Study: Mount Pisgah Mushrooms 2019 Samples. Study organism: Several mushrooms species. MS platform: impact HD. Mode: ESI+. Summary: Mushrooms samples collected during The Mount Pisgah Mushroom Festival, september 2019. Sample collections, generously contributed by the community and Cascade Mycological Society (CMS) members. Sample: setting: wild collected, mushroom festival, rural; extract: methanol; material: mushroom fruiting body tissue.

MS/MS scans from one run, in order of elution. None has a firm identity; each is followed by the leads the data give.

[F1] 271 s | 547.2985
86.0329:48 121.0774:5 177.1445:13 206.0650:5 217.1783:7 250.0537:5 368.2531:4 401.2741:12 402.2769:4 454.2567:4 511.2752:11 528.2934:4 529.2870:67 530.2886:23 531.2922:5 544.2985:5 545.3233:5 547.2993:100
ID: Losses from the precursor: H2O to 529.2870, 2 H2O to 511.2752. No confident formula. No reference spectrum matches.

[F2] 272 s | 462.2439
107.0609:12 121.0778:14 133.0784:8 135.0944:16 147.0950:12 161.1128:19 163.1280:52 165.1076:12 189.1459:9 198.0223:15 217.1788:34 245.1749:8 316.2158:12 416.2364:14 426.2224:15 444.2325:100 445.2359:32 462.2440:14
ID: Losses from the precursor: H2O to 444.2325, 2 H2O to 426.2224, CH2O2 to 416.2364. No confident formula. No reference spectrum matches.

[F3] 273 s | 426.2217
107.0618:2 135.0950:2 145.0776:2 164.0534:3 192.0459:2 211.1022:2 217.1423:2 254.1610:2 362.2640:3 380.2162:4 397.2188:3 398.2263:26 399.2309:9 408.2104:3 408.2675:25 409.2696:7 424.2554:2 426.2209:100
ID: Ion formula probably C24H32N3O2S+.

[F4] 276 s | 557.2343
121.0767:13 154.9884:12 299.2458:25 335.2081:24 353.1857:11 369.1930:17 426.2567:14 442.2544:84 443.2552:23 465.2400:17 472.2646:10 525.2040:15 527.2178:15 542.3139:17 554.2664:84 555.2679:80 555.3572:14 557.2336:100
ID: No confident formula. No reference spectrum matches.

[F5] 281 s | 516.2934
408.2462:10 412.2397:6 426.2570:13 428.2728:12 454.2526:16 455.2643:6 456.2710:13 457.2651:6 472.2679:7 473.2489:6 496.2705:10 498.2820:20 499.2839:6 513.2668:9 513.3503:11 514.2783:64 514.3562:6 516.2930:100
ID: Losses from the precursor: H2O to 498.2820, C2H4O2 to 456.2710. Formula candidates: C24H42N3O9+ (78% of fragment height). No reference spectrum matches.

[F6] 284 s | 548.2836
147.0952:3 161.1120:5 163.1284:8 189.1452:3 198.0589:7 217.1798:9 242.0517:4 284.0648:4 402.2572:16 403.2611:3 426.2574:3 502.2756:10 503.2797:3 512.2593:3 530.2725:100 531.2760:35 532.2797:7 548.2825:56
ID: Ion formula probably C27H43NNaO9+.
Assigned peaks: 217.1798 = C12H25O3+; 242.0517 = C6H12NO9+; 502.2756 = C26H41NNaO7+; 530.2725 = C27H41NNaO8+; 548.2825 = C27H43NNaO9+ (precursor)

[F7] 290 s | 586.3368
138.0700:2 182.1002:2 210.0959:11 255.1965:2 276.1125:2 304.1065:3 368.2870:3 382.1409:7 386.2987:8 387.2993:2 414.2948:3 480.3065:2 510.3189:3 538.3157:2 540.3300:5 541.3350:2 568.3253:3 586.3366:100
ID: Losses from the precursor: H2O to 568.3253, CH2O2 to 540.3300. No confident formula. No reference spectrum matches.

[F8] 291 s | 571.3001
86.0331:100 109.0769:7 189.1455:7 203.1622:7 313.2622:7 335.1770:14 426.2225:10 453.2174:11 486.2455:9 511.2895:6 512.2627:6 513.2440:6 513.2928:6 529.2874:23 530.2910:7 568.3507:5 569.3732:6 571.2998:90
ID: Losses from the precursor: C2H2O to 529.2874. Fragments with one fitting formula: 109.0769 C6H9N2+. No confident formula. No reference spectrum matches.

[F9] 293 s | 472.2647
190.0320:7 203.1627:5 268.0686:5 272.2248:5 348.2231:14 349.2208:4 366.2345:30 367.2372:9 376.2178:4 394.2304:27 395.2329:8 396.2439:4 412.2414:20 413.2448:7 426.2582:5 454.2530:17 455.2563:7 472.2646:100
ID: Losses from the precursor: H2O to 454.2530, CH2O2 to 426.2582, C2H4O2 to 412.2414. Formula candidates: C26H38N3O3S+ (87% of fragment height). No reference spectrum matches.

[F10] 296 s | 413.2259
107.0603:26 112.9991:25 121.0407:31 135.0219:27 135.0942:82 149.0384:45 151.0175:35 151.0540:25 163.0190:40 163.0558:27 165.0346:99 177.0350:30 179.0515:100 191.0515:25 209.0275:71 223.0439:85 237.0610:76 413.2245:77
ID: Fragments with one fitting formula: 107.0603 C6H7N2+. No confident formula. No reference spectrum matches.

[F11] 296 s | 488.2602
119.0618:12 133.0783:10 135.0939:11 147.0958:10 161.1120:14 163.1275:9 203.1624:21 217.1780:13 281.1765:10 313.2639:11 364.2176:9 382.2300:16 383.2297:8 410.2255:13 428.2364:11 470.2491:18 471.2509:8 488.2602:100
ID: Losses from the precursor: H2O to 470.2491, C2H4O2 to 428.2364. No confident formula. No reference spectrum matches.

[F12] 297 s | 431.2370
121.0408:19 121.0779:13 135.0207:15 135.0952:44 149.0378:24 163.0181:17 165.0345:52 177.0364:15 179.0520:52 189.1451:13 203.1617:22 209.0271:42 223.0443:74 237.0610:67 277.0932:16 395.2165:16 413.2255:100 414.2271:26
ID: Losses from the precursor: H2O to 413.2255, 2 H2O to 395.2165. No confident formula. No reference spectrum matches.

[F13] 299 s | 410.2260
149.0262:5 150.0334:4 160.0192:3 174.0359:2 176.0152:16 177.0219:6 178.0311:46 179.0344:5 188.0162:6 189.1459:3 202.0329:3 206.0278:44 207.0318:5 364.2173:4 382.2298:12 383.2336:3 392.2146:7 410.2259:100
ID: Losses from the precursor: H2O to 392.2146, CO to 382.2298. No confident formula. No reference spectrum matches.

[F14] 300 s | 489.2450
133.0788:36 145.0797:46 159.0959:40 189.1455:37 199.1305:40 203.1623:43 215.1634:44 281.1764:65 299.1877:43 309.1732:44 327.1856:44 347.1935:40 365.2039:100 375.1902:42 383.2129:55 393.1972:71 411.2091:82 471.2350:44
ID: Losses from the precursor: H2O to 471.2350. No confident formula. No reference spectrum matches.

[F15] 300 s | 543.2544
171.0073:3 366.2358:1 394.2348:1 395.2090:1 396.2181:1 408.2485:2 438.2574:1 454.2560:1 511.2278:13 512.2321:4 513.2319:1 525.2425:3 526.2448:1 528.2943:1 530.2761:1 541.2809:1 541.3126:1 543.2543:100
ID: Losses from the precursor: H2O to 525.2425, CH4O to 511.2278. Formula candidates: C29H39N2O6S+ (75% of fragment height). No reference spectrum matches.

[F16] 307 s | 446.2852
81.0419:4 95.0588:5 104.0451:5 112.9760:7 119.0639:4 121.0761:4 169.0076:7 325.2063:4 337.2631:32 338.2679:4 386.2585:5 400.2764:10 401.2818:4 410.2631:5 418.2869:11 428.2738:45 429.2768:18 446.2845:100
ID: Losses from the precursor: H2O to 428.2738, 2 H2O to 410.2631. Fragments with one fitting formula: 121.0761 C7H9N2+. No confident formula. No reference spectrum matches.

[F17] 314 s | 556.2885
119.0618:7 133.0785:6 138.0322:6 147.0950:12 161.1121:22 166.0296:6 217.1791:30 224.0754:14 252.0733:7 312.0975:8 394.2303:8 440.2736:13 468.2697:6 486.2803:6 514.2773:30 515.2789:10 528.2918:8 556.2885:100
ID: Losses from the precursor: CO to 528.2918, C2H2O to 514.2773. No confident formula. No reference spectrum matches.

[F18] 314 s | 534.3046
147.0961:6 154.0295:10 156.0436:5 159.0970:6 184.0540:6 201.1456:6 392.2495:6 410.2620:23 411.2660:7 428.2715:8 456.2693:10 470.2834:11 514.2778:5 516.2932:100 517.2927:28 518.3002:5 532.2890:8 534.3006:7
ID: Ion formula probably C27H45NNaO8+.
Assigned peaks: 156.0436 = C10H6NO+; 516.2932 = C27H43NNaO7+; 534.3006 = C27H45NNaO8+ (precursor)

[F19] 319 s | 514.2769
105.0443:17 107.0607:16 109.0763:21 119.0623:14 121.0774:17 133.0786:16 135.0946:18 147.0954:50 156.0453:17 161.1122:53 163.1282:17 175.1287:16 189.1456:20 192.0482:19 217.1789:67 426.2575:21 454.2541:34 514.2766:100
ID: Losses from the precursor: C2H4O2 to 454.2541. Fragments with one fitting formula: 109.0763 C6H9N2+, 107.0607 C6H7N2+, 105.0443 C6H5N2+. No confident formula. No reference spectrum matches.

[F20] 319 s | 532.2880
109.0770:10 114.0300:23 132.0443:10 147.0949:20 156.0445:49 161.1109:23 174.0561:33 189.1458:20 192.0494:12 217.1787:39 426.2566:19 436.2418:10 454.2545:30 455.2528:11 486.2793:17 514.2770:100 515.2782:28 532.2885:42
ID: Losses from the precursor: H2O to 514.2770, CH2O2 to 486.2793. No confident formula. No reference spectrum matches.

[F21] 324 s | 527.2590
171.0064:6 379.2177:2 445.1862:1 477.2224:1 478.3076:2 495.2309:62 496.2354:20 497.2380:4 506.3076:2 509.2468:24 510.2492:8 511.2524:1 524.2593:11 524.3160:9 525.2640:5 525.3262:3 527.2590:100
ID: Losses from the precursor: H2O to 509.2468, CH4O to 495.2309. No confident formula. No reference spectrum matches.

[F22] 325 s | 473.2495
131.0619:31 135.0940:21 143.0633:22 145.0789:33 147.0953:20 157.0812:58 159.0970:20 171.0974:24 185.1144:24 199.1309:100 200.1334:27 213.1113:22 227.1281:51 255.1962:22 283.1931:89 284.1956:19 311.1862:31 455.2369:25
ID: Losses from the precursor: H2O to 455.2369. No confident formula. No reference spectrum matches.

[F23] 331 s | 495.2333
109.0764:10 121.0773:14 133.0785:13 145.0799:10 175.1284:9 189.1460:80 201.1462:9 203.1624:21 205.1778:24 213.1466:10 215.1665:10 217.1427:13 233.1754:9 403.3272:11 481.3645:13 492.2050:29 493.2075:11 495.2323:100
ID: Fragments with one fitting formula: 109.0764 C6H9N2+. No confident formula. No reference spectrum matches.

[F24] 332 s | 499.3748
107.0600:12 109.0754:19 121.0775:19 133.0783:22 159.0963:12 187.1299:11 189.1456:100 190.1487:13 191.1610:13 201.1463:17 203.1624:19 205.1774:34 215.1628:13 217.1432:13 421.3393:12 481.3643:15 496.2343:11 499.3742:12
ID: Losses from the precursor: H2O to 481.3643. Fragments with one fitting formula: 109.0754 C6H9N2+, 107.0600 C6H7N2+. No confident formula. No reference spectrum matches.

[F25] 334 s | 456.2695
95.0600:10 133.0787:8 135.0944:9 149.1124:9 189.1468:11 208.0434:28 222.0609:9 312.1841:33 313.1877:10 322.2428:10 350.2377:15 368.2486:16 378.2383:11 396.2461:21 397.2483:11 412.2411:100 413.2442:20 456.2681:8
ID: Losses from the precursor: C2H4O2 to 396.2461. Fragments with one fitting formula: 95.0600 C5H7N2+. No confident formula. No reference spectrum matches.
